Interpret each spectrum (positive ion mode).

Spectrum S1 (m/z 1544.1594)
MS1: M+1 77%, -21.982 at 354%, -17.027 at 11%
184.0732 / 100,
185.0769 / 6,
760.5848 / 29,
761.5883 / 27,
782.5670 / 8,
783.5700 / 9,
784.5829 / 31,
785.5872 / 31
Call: Ion formula C86H165N2O16P2+; adduct and structure open. This ion alone may not settle the call. Some main peaks are unassigned, so the spectrum may be mixed. tR 445 s. Energy setting: 23.

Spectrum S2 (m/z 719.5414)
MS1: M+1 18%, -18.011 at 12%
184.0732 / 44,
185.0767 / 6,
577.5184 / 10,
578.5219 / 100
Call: Ion formula C39H77NO8P+; adduct and structure open. The selected precursor is its M+1 isotope peak. tR 446 s. Energy setting: 23.

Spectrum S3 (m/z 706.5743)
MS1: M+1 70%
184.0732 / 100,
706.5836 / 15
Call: C39H81NO7P+; most likely C39H80NO7P as [M+H]+. No structure assigned. (p = 0.89). tR 446 s. Energy setting: 23.
Peaks:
- 184.0732 C5H15NO4P+

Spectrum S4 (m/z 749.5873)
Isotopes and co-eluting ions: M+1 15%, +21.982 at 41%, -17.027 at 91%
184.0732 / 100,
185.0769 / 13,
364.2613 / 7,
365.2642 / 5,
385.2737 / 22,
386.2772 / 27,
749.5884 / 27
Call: Probably PC 33:0, C41H82NO8P, as [M+H]+. The selected precursor is its M+1 isotope peak. (p = 0.78). tR 446 s. Energy setting: 23.

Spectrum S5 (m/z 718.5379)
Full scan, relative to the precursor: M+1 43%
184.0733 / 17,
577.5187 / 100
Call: Best ion formula, uncertain: C39H77NO8P+. (p = 0.81). tR 447 s. Energy setting: 23.
Peaks:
- 184.0733 C5H15NO4P+
- 577.5187 C37H69O4+ (loss of C2H8NO4P)

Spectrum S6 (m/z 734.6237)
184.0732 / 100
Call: Lipid SM 36:0;O2 (C41H85N2O6P, [M+H]+); chains and positions are not fixed. The selected precursor is its M+1 isotope peak. (p = 0.93). tR 447 s. Energy setting: 23.

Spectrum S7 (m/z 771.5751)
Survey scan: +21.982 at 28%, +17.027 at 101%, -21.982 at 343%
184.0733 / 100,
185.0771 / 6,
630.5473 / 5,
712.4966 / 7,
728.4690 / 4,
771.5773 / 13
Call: Reads as multiply charged ion. This ion alone may not settle the call. (p = 0.90). tR 448 s. Energy setting: 23.

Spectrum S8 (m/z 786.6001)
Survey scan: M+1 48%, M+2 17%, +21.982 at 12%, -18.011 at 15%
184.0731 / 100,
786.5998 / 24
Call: Best ion formula, uncertain: C44H85NO8P+. (p = 0.84). tR 449 s. Energy setting: 23.
Peaks:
- 184.0731 C5H15NO4P+
- 786.5998 C44H85NO8P+ precursor

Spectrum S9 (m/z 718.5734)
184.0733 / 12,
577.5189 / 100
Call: C40H81NO7P+; most likely C40H80NO7P as [M+H]+. No structure assigned. This scan alone may not settle the call. (p = 0.92) The spectrum may be mixed. tR 449 s. Energy setting: 23.
Peaks:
- 184.0733 C5H15NO4P+
- 577.5189 C37H69O4+ (loss of C3H12NO3P)

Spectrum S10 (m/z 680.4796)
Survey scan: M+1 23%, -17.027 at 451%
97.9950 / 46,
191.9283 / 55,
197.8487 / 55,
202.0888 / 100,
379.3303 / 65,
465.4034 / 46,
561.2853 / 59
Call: Ion formula C42H67NO4P+; adduct and structure open. This ion alone may not settle the call. tR 450 s. Energy setting: 23.

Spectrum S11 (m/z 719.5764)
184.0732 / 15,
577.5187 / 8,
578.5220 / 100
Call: Best ion formula, uncertain: C40H81NO7P+. The selected precursor is its M+1 isotope peak. The spectrum may be mixed. tR 450 s. Energy setting: 23.

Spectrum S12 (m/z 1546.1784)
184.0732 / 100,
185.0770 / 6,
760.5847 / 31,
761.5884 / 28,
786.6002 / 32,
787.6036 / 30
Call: Best ion formula, uncertain: C84H168N2NaO16P2+. This ion alone may not settle the call. Some main peaks are unassigned, so the spectrum may be mixed. tR 450 s. Energy setting: 23.

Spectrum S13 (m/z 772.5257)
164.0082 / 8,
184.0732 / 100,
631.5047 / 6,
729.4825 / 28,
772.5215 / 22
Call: Best ion formula, uncertain: C43H76NNaO7P+. (p = 0.79) The spectrum may be mixed. tR 451 s. Energy setting: 23.
Peaks:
- 164.0082 C2H8NNaO4P+
- 631.5047 C41H68NaO3+ (loss of C2H8NO4P)
- 729.4825 C41H71NaO7P+ (loss of C2H5N)
- 772.5215 C43H76NNaO7P+ precursor

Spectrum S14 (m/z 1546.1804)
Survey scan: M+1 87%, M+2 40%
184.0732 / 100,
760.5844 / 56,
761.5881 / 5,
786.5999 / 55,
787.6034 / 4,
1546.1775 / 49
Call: Best ion formula, uncertain: C84H168N2NaO16P2+. This ion alone may not settle the call. tR 451 s. Energy setting: 23.

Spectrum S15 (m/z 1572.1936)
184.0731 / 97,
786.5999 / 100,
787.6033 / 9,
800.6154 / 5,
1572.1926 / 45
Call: Ion formula C88H169N2O16P2+; adduct and structure open. This ion alone may not settle the call. tR 452 s. Energy setting: 23.

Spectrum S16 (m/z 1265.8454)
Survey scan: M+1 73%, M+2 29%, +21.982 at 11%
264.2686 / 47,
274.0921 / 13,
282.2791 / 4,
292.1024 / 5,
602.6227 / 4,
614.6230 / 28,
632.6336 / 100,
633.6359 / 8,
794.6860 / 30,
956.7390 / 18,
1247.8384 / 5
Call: Ion formula C65H121N2O21+; adduct and structure open. Some main peaks are unassigned, so the spectrum may be mixed. tR 452 s. Energy setting: 23.

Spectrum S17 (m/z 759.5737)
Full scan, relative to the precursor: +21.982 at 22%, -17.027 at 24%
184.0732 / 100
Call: Probably PC 34:2, C42H80NO8P, as [M+H]+. The selected precursor is its M+1 isotope peak. (p = 0.90). tR 452 s. Energy setting: 23.

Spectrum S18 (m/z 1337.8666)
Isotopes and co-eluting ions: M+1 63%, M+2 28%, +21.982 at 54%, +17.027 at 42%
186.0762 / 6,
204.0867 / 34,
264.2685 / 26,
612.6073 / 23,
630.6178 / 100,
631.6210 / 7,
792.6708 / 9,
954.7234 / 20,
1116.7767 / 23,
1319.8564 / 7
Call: Ion formula C68H125N2O23+; adduct and structure open. Some main peaks are unassigned, so the spectrum may be mixed. tR 452 s. Energy setting: 23.

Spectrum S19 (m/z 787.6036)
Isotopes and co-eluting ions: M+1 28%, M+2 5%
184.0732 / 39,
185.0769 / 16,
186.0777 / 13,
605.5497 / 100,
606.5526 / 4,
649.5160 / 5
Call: Ion formula C44H85NO8P+; adduct and structure open. The selected precursor is its M+1 isotope peak. (p = 0.98). tR 453 s. Energy setting: 23.

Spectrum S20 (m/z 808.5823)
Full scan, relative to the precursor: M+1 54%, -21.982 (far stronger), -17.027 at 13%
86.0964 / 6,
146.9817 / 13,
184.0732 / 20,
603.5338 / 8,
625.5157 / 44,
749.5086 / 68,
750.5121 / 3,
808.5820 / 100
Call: Best ion formula, uncertain: C44H84NNaO8P+. Class: Glycerophospholipids. (p = 0.77). tR 454 s. Energy setting: 23.
Peaks:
- 86.0964 C5H12N+
- 146.9817 C2H5NaO4P+
- 749.5086 C41H75NaO8P+ (loss of C3H9N)
- 808.5820 C44H84NNaO8P+ precursor

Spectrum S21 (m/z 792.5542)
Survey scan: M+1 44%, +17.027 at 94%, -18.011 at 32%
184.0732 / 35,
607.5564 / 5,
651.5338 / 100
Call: Best ion formula, uncertain: C43H80NNaO8P+. (p = 0.82). tR 454 s. Energy setting: 23.

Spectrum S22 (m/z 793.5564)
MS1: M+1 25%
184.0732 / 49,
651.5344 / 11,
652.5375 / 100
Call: Ion formula C45H79NO8P+; adduct and structure open. The selected precursor is its M+1 isotope peak. tR 454 s. Energy setting: 23.

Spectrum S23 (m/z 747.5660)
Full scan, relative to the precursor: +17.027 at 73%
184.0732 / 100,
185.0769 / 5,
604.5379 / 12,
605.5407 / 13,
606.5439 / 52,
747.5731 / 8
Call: Best ion formula, uncertain: C40H80N2O8P+. This ion alone may not settle the call. (p = 0.56). tR 454 s. Energy setting: 23.
Peaks:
- 184.0732 C5H15NO4P+
- 606.5439 C38H72NO4+ (loss of C2H8NO4P)
- 747.5731 C40H80N2O8P+ precursor

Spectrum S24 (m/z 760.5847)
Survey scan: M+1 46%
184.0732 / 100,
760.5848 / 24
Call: Lipid PC 34:1 (C42H82NO8P, [M+H]+); chains and positions are not fixed. This scan alone may not settle the call. (p = 0.90). tR 455 s. Energy setting: 23.
Peaks:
- 184.0732 C5H15NO4P+
- 760.5848 C42H83NO8P+ precursor

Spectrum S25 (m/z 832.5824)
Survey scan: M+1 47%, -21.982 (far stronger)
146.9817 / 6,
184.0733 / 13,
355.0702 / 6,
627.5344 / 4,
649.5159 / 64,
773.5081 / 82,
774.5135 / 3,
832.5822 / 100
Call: C46H84NNaO8P+; most likely C46H84NO8P as [M+Na]+. No structure assigned. (p = 0.80). tR 457 s. Energy setting: 23.
Peaks:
- 146.9817 C2H5NaO4P+
- 627.5344 C41H71O4+
- 773.5081 C43H75NaO8P+ (loss of C3H9N)
- 832.5822 C46H84NNaO8P+ precursor

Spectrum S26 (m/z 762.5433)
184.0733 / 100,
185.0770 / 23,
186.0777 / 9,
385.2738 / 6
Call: Best ion formula, uncertain: C44H77NO7P+. (p = 0.78) The spectrum may be mixed. tR 457 s. Energy setting: 23.
Peaks:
- 184.0733 C5H15NO4P+
- 385.2738 C25H37O3+

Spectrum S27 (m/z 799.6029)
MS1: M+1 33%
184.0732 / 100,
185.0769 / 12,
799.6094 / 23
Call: Best ion formula, uncertain: C45H85NO8P+. tR 458 s. Energy setting: 23.

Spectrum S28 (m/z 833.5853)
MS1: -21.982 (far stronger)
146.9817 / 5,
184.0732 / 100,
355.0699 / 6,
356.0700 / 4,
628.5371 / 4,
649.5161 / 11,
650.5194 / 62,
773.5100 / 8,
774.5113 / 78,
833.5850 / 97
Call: Best ion formula, uncertain: C46H84NNaO8P+. The selected precursor is its M+1 isotope peak. (p = 0.79). tR 458 s. Energy setting: 23.

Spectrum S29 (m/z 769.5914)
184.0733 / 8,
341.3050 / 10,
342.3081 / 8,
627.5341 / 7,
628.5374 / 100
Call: Best ion formula, uncertain: C44H83NO7P+. The selected precursor is its M+1 isotope peak. The spectrum may be mixed. tR 459 s. Energy setting: 23.

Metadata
Organism: Homo sapiens
Acquired on: Thermo Orbitrap Exploris 240
Study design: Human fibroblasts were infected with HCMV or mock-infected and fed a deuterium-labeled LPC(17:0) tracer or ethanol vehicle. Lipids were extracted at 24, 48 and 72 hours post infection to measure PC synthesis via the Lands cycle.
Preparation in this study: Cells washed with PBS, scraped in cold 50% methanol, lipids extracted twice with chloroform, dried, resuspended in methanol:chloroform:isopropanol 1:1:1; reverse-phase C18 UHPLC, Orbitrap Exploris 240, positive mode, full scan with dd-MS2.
Sample metadata: material: cultured fibroblast cells; strain: HFF-hTERT fibroblasts; treatment: mock infection; time: 24 hours post infection
Study: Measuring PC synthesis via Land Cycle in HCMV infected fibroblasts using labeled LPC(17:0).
